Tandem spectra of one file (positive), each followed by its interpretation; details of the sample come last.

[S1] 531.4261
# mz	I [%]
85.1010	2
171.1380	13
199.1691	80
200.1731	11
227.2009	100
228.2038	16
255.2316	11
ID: Ion formula probably C30H59O7+. Estimated probability 0.59. Eluted at 7.5 min.
Annotated peaks: 171.1380 C10H19O2+; 199.1691 C12H23O2+; 227.2009 C14H27O2+; 255.2316 C16H31O2+
Possible structures for C30H58O7 [M+H]+ (probability): 0.48 CCCCCCCCCCCC(=O)OCCOCCOCCOCCOC(=O)CCCCCCCCC; 0.52 other

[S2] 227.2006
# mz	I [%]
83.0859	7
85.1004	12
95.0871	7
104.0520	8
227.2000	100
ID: Ion C14H27O2+, likely [M+H]+ of C14H26O2; structure open. Estimated probability 0.83. Eluted at 7.6 min.
Annotated peaks: 83.0859 C6H11+; 85.1004 C6H13+; 227.2000 precursor
Possible structures for C14H26O2 [M+H]+ (probability): 0.26 loxanast, CC(C)CCCC1CCC(C)(C(=O)O)CC1; 0.12 9E-Dodecenyl acetate, CCC=CCCCCCCCCOC(C)=O; 0.62 other

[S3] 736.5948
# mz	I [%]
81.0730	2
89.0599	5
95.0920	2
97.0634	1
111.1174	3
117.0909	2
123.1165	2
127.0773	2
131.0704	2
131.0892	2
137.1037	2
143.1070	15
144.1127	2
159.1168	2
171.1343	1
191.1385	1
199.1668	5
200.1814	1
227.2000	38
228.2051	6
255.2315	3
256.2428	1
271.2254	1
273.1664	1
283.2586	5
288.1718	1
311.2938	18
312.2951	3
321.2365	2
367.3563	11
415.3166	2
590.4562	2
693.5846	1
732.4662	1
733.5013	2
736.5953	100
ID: Small ions: 159.1168 C12H15+, 143.1070 C8H15O2+, 123.1165 C9H15+, 111.1174 C8H15+, 89.0599 C4H9O2+. Eluted at 7.6 min.

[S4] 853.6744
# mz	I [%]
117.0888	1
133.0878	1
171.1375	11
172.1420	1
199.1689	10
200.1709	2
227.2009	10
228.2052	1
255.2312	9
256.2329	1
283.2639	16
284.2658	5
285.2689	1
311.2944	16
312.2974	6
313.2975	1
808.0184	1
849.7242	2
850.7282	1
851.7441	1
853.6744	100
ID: Tentatively CCCCCCCCCCCCCCCCCC(=O)OCCOCCOCCOCCOCCOCCOCCOC(=O)CCCCCCCCCCCCCCC or a related isomer (C48H94O10, [M+Na]+). This ion alone may not settle the call. Estimated probability 0.64. Eluted at 7.8 min.
Annotated peaks: 171.1375 C10H19O2+; 199.1689 C12H23O2+; 227.2009 C14H27O2+; 255.2312 C16H31O2+; 283.2639 C18H35O2+; 311.2944 C20H39O2+; 853.6744 precursor

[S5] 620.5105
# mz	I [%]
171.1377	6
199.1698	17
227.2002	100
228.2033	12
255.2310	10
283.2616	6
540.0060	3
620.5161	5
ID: Tentatively CCCCCCCCCCCC(=O)OCCOCCOCCOCCOCCOC(=O)CCCCCCCCCCC or a related isomer (C34H66O8, [M+NH4]+). Likely class: Fatty Acyls. Estimated probability 0.57. Eluted at 7.9 min.
Annotated peaks: 171.1377 C10H19O2+; 199.1698 C12H23O2+; 227.2002 C14H27O2+; 255.2310 C16H31O2+; 283.2616 C18H35O2+; 620.5161 precursor
Possible structures for C34H66O8 [M+NH4]+ (probability): 0.57 CCCCCCCCCCCC(=O)OCCOCCOCCOCCOCCOC(=O)CCCCCCCCCCC; 0.43 other

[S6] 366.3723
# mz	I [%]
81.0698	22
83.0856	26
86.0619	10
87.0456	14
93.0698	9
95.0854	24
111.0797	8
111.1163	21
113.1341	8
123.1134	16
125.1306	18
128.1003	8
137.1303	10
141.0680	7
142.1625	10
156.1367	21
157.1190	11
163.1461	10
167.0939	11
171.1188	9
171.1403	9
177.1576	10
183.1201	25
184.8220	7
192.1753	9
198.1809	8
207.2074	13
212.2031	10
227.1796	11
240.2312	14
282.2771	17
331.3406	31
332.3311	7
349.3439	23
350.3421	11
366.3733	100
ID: Ion formula probably C24H48NO+. Eluted at 8.1 min.

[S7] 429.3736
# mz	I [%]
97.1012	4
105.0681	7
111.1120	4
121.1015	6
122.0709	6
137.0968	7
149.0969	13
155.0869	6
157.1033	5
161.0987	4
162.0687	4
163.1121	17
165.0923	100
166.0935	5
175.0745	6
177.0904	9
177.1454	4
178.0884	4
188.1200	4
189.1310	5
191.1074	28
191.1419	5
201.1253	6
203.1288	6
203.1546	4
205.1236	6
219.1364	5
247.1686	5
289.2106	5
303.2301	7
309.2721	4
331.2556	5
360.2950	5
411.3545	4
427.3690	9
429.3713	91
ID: The ion is C29H49O2+. This scan alone may not settle the call. Eluted at 8.2 min.

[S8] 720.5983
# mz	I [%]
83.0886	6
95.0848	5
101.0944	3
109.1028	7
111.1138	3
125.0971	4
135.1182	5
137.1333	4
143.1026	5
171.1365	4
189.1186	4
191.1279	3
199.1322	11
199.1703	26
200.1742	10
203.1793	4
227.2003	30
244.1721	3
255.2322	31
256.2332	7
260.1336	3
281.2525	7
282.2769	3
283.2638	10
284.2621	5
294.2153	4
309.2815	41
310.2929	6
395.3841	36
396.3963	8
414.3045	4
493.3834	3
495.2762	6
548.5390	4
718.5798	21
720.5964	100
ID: Ion formula probably C40H82NO9+. Eluted at 8.3 min.

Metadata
Source: Homo sapiens
Acquired on: maXis
Material: feces (swab extract)
Extract: 90% ethanol
Method: RP C18 LC-MS/MS positive, maXis qTOF
Dataset: AMG 500 antibiotics 09222016
Keywords: Fecal, American Gut, antibiotic
